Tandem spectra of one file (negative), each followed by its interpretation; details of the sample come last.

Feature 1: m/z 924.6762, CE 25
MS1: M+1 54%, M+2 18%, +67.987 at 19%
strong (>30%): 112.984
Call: Ion formula C50H95NNaO12-; adduct and structure open. Another ion of the same compound would help confirm this. RT = 13.0 min

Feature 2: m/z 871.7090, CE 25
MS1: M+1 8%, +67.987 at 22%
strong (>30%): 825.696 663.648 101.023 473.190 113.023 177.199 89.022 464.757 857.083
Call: Ion formula C50H96NO10-; adduct and structure open. The selected precursor is its M+1 isotope peak. RT = 12.8 min

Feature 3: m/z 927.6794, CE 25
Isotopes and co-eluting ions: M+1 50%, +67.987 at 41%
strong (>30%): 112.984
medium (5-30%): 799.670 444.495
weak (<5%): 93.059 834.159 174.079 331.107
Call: Best ion formula, uncertain: C49H97N2NaO10P-. Another ion of the same compound would help confirm this. RT = 12.7 min

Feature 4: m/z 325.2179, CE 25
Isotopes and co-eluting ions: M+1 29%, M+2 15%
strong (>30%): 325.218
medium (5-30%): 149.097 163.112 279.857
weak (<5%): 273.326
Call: Best ion formula, uncertain: C22H29O2-. A better scan would help confirm this. RT = 12.8 min.
Peak formulas, by exact mass: 325.218: precursor; 163.112: C11H15O-; 149.097: C10H13O-

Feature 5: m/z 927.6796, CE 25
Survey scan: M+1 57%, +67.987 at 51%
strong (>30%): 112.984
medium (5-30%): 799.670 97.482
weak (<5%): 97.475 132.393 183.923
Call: Best ion formula, uncertain: C49H97N2NaO10P-. Another ion of the same compound would help confirm this. RT = 12.9 min

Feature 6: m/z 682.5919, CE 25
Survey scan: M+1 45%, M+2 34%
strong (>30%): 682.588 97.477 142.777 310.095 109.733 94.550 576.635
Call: Best ion formula, uncertain: C42H81ClNO3-. Another ion of the same compound would help confirm this. Some main peaks are unassigned, so the spectrum may be mixed. RT = 12.9 min

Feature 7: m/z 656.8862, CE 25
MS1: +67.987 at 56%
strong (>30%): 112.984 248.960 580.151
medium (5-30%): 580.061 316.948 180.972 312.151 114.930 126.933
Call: Reads as inorganic or metal-containing ion. RT = 12.9 min

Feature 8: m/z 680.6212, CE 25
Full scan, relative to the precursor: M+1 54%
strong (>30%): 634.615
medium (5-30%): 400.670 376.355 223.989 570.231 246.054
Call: Best ion formula, uncertain: C42H82NO5-. RT = 12.8 min.
Peak formulas, by exact mass: 634.615: C41H80NO3- (loss of CH2O2)

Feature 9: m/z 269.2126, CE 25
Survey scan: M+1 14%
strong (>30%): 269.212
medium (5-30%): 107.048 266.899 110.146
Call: Best ion formula, uncertain: C16H29O3-. A better scan would help confirm this. RT = 12.7 min

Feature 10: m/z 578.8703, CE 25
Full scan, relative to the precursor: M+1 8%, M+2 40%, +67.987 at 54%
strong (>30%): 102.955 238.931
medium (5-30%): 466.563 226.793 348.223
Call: Reads as inorganic or metal-containing ion. RT = 12.7 min

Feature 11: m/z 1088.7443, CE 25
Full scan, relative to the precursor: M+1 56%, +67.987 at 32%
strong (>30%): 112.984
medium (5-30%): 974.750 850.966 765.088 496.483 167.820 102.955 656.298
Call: Best ion formula, uncertain: C56H107NNaO17-. Another ion of the same compound would help confirm this. RT = 13.0 min

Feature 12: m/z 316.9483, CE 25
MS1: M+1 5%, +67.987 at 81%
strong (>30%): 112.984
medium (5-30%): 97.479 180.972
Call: Reads as inorganic or metal-containing ion. A better scan would help confirm this. RT = 12.8 min

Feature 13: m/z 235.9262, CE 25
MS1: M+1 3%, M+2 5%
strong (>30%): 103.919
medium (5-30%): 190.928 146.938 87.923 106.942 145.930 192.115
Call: Reads as inorganic or metal-containing ion. RT = 12.8 min

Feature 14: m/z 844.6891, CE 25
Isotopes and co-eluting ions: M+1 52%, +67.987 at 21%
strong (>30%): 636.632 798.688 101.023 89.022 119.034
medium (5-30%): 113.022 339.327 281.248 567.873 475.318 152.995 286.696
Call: A weak lead: HexCer 41:0;O2, C47H93NO8, [M+HCOO]-. RT = 12.8 min

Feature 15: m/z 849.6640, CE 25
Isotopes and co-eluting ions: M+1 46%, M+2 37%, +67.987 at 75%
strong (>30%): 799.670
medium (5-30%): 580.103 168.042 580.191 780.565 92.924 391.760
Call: A weak lead: SM 42:1;O2, C47H95N2O6P, [M+Cl]-. A better scan would help confirm this. RT = 12.8 min.
Peak formulas, by exact mass: 168.042: C4H11NO4P-

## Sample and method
Source: Homo sapiens
Instrument: Thermo Q Exactive Orbitrap
Preparation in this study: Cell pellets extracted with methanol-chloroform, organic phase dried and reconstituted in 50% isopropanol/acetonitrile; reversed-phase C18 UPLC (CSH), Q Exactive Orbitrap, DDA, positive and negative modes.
Material: renal cancer cells
Extract: methanol-chloroform lipid extraction
Strain: RCC4
Method: negative ion mode
Genotype: STBD1 knockdown (shSTBD1)
Medium: DMEM with 10% fetal bovine serum
Data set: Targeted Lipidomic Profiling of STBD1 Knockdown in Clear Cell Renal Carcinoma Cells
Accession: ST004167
